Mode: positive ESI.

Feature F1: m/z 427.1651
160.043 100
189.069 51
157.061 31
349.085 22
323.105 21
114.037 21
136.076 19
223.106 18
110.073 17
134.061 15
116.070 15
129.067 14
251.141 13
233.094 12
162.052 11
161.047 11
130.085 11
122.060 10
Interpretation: Small ions: 157.061 C6H9N2O3+, 136.076 C8H10NO+, 116.070 C5H10NO2+. Commonly read as 136.076 (tyrosine immonium), though other structures fit. tR 179 s.

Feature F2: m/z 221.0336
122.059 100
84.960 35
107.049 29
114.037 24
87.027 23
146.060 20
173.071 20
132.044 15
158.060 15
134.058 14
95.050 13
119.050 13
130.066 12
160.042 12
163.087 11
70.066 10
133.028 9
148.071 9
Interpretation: Small ions: 70.066 C4H8N+. tR 105 s.

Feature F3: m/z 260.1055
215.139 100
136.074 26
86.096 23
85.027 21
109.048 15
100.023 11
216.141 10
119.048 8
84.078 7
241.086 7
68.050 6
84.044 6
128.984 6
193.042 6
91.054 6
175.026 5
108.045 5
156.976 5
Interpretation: Small ions: 108.045 C6H6NO+, 91.054 C7H7+, 86.096 C5H12N+, 84.044 C4H6NO+, 68.050 C4H6N+. Commonly read as 86.096 (leucine or isoleucine immonium), though other structures fit. tR 36 s.

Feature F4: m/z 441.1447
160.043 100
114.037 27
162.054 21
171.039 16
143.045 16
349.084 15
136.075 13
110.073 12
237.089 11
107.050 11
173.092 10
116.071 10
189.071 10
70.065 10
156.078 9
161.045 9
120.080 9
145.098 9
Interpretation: Small ions: 173.092 C7H13N2O3+, 145.098 C6H13N2O2+, 143.045 C5H7N2O3+, 136.075 C8H10NO+, 116.071 C5H10NO2+, 70.065 C4H8N+. tR 180 s.

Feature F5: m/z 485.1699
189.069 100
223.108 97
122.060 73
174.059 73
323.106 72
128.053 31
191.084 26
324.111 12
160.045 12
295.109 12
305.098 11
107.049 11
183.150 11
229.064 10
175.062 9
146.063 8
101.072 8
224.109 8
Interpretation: Ranked ion formulas (unconfirmed): C20H29N4O8S+ 0.14. Small ions: 122.060 C7H8NO+, 107.049 C7H7O+. tR 177 s.

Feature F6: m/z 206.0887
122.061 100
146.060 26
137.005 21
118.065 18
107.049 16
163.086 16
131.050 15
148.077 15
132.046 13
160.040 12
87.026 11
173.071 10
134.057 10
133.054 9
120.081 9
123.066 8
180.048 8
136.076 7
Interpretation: Small ions: 107.049 C7H7O+. tR 181 s.

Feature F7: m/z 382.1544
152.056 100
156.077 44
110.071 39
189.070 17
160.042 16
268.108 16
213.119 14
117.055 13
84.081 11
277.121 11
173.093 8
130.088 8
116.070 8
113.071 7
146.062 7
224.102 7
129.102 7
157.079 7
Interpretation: Ranked ion formulas (unconfirmed): C16H24N5O4S+ 0.11. Small ions: 156.077 C6H10N3O2+, 129.102 C6H13N2O+, 117.055 C5H9O3+, 116.070 C5H10NO2+, 113.071 C5H9N2O+, 110.071 C5H8N3+, 84.081 C5H10N+. Commonly read as 110.071 (histidine immonium), though other structures fit. tR 168 s.

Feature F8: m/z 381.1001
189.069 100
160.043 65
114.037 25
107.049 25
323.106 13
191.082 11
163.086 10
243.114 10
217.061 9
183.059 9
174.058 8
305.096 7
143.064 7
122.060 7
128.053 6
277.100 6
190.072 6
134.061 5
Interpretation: Small ions: 122.060 C7H8NO+, 107.049 C7H7O+. tR 91 s.

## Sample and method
Species: Acinonyx jubatus
MS platform: maXis
Method: C18 positive ESI maXis
Treatment: original diet (Special Beef)
Health: healthy
Material: feces
Dataset: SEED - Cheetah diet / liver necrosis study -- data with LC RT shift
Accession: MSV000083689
